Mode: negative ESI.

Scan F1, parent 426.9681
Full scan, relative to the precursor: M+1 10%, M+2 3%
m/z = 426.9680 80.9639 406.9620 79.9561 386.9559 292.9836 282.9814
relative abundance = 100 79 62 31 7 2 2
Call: Reads as inorganic or metal-containing ion. Confidence 0.80. It comes off at 1.1 min. Collision energy 30.

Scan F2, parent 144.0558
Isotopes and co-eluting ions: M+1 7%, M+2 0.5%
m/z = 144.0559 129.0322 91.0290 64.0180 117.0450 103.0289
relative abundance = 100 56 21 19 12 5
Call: Likely formula C8H7N3 ([M-H]-, ion C8H6N3-). Confidence 0.84. It comes off at 0.9 min. Collision energy 30.
Fragment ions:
  144.0559 C8H6N3- precursor
  117.0450 C7H5N2-
  91.0290 C5H3N2-
  64.0180 C4H2N-

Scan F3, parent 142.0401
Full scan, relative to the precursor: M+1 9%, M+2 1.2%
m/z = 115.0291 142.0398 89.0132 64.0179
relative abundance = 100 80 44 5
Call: Likely formula C8H5N3 ([M-H]-, ion C8H4N3-). Confidence 0.88. It comes off at 0.9 min. Collision energy 30.
Fragment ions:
  142.0398 C8H4N3- precursor
  64.0179 C4H2N-

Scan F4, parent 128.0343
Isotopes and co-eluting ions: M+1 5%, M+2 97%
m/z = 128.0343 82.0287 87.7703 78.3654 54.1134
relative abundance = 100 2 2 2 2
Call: Ion formula probably C5H6NO3-. A better scan would help confirm this. It comes off at 1.0 min. Collision energy 30.

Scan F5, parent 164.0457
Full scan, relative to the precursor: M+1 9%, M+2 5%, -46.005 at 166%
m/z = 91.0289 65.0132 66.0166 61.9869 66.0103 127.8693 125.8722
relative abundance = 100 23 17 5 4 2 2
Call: Ion formula probably C7H6N3O2-. This ion alone may not settle the call. Confidence 0.80. It comes off at 0.9 min. Collision energy 30.
Fragment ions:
  91.0289 C5H3N2-
  65.0132 C3HN2-

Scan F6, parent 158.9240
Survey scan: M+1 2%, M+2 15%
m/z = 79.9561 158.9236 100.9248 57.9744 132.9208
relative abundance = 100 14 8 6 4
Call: Reads as inorganic or metal-containing ion. Confidence 0.80. It comes off at 1.1 min. Collision energy 30.

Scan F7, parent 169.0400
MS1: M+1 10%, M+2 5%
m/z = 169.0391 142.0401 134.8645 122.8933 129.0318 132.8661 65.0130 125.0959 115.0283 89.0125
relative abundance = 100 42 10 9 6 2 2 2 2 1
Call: Ion formula probably C10H5N2O-. This ion alone may not settle the call. It comes off at 1.0 min. Collision energy 30.

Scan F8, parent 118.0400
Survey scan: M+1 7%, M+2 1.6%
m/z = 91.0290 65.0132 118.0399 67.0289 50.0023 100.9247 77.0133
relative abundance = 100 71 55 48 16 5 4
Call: Likely formula C6H5N3 ([M-H]-, ion C6H4N3-). Confidence 0.89. It comes off at 1.0 min. Collision energy 30.
Fragment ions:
  118.0399 C6H4N3- precursor
  91.0290 C5H3N2-
  65.0132 C3HN2-
  50.0023 C3N-
Chance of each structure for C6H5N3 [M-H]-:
  1H-imidazo[4,5-b]pyridine, c1cnc2nc[nH]c2c1: 0.21
  none of these: 0.79

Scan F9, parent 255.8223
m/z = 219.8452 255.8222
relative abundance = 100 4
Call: Reads as inorganic or metal-containing ion. A better scan would help confirm this. Confidence 0.78. It comes off at 1.0 min. Collision energy 30.

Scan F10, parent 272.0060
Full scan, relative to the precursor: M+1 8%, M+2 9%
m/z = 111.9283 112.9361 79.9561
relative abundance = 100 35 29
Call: Ion formula probably C10H10NO4S2-. Confidence 0.59. It comes off at 1.0 min. Collision energy 30.
Fragment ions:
  112.9361 HO3S2-

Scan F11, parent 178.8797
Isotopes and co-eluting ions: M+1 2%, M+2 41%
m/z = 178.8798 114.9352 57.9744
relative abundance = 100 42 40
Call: Reads as inorganic or metal-containing ion. A better scan would help confirm this. Confidence 0.78. It comes off at 1.1 min. Collision energy 30.

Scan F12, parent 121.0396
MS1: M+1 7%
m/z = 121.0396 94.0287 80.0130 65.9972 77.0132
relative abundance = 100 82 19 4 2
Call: Likely formula C6H6N2O ([M-H]-, ion C6H5N2O-). Confidence 0.87. It comes off at 1.0 min. Collision energy 30.
Fragment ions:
  121.0396 C6H5N2O- precursor
  94.0287 C5H4NO-
  80.0130 C4H2NO-
  65.9972 C3NO-

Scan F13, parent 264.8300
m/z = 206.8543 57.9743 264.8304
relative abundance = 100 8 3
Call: Reads as inorganic or metal-containing ion. A better scan would help confirm this. Confidence 0.78. It comes off at 1.1 min. Collision energy 30.

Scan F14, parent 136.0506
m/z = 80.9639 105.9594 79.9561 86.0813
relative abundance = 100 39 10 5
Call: Ion formula probably C6H6N3O-. The spectrum may be mixed. It comes off at 1.0 min. Collision energy 30.

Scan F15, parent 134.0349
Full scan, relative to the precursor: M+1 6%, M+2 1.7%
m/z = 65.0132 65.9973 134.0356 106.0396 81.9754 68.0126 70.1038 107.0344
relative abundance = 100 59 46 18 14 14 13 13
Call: Ion formula probably C6H4N3O-. A better scan would help confirm this. Confidence 0.66. It comes off at 1.0 min. Collision energy 30.
Fragment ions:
  134.0356 C6H4N3O- precursor
  106.0396 C5H4N3-
  68.0126 C3H2NO-
  65.9973 C3NO-
  65.0132 C3HN2-

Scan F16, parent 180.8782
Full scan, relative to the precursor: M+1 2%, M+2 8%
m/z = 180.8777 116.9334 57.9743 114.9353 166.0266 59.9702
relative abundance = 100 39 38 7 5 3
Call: Reads as inorganic or metal-containing ion. Confidence 0.80. It comes off at 1.1 min. Collision energy 30.

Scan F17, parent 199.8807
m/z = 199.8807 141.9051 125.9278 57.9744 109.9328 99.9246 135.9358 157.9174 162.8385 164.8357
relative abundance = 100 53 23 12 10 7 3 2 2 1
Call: Reads as inorganic or metal-containing ion. Confidence 0.80. It comes off at 1.1 min. Collision energy 30.

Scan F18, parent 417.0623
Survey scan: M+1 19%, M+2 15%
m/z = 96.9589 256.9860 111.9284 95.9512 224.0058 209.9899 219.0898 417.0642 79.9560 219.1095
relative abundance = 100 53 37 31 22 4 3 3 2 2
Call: Reads as inorganic or metal-containing ion. Confidence 0.80. It comes off at 1.0 min. Collision energy 30.

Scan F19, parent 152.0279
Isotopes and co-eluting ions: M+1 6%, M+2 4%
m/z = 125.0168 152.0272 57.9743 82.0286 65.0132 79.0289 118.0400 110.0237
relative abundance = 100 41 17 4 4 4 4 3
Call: Likely formula C6H7N3S ([M-H]-, ion C6H6N3S-). Confidence 0.84. It comes off at 1.0 min. Collision energy 30.
Fragment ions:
  152.0272 C6H6N3S- precursor
  125.0168 C5H5N2S-
  79.0289 C4H3N2-
  65.0132 C3HN2-
  57.9743 CNS-

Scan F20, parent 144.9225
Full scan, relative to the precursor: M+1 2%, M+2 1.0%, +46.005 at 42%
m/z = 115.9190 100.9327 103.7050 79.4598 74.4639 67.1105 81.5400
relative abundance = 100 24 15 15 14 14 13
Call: Reads as inorganic or metal-containing ion. Confidence 0.80. It comes off at 1.0 min. Collision energy 30.

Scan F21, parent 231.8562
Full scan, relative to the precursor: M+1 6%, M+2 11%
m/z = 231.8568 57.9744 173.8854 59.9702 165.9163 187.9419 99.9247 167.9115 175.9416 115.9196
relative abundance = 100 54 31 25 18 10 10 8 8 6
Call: Reads as inorganic or metal-containing ion. Confidence 0.80. It comes off at 1.1 min. Collision energy 30.

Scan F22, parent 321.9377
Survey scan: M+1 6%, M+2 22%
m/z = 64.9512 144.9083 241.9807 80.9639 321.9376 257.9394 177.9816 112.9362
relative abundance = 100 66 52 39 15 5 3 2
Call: Reads as inorganic or metal-containing ion. Confidence 0.80. It comes off at 1.1 min. Collision energy 30.

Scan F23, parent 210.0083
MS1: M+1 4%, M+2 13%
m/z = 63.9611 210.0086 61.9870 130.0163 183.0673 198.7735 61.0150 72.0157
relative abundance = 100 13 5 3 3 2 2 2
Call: Ion formula probably C5H8NO6S-. A better scan would help confirm this. Confidence 0.75. It comes off at 1.0 min. Collision energy 30.

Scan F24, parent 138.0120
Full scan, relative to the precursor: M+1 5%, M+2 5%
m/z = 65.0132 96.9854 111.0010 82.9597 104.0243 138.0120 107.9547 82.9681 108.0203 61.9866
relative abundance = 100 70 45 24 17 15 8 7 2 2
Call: Likely formula C5H5N3S ([M-H]-, ion C5H4N3S-). Confidence 0.72. It comes off at 1.0 min. Collision energy 30.
Fragment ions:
  138.0120 C5H4N3S- precursor
  111.0010 C4H3N2S-
  96.9854 C3HN2S-
  65.0132 C3HN2-

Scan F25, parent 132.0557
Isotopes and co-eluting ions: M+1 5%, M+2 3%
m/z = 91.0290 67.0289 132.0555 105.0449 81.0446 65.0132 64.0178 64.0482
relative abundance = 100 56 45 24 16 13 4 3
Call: Likely formula C7H7N3 ([M-H]-, ion C7H6N3-). A better scan would help confirm this. Confidence 0.74. It comes off at 1.0 min. Collision energy 30.
Fragment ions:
  132.0555 C7H6N3- precursor
  105.0449 C6H5N2-
  91.0290 C5H3N2-
  67.0289 C3H3N2-
  65.0132 C3HN2-
Chance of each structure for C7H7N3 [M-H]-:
  4-(1H-imidazol-5-yl)but-3-enenitrile, N#CCC=Cc1cnc[nH]1: 0.04
  3-(cyanomethyl)pentanedinitrile, N#CCC(CC#N)CC#N: 0.03
  1-(1H-pyrrol-2-yl)imidazole, c1c[nH]c(-n2ccnc2)c1: 0.03
  none of these: 0.90

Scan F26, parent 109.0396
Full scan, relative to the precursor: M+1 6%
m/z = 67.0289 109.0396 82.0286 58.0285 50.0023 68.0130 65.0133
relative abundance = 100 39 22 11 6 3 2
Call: Precursor loses HCN to 82.0286, C2H2O to 67.0289. Fragments with one fitting formula: 82.0286 C4H4NO-, 67.0289 C3H3N2-. No confident formula. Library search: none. It comes off at 1.0 min. Collision energy 30.

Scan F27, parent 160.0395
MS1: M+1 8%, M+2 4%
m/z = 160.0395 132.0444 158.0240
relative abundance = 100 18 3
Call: Likely formula C9H7NO2 ([M-H]-, ion C9H6NO2-). A better scan would help confirm this. Confidence 0.72. It comes off at 1.0 min. Collision energy 30.
Fragment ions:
  160.0395 C9H6NO2- precursor
  132.0444 C8H6NO-

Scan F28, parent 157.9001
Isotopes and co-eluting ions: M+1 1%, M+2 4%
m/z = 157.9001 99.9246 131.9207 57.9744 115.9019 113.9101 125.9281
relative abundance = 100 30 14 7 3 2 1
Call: Reads as inorganic or metal-containing ion. Confidence 0.80. It comes off at 1.1 min. Collision energy 30.

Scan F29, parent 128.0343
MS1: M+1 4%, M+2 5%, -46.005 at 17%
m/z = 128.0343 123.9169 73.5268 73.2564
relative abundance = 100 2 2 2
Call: Ion formula probably C5H6NO3-. A better scan would help confirm this. It comes off at 1.0 min. Collision energy 30.

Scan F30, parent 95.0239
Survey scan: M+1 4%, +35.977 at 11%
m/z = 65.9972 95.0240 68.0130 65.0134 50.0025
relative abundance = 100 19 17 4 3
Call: Likely formula C4H4N2O ([M-H]-, ion C4H3N2O-). Confidence 0.86. It comes off at 1.0 min. Collision energy 30.
Fragment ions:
  95.0240 C4H3N2O- precursor
  68.0130 C3H2NO-
  65.9972 C3NO-

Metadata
Species: Arabidopsis thaliana
Acquired on: Thermo Q Exactive HF hybrid Orbitrap
Preparation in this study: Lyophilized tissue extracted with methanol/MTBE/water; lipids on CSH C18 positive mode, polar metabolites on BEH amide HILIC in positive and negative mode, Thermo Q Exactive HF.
Method: HILIC amide, negative mode
Material: plant tissue
Dataset: Arabidopsis Nit1 knockout metabolomics
Accession: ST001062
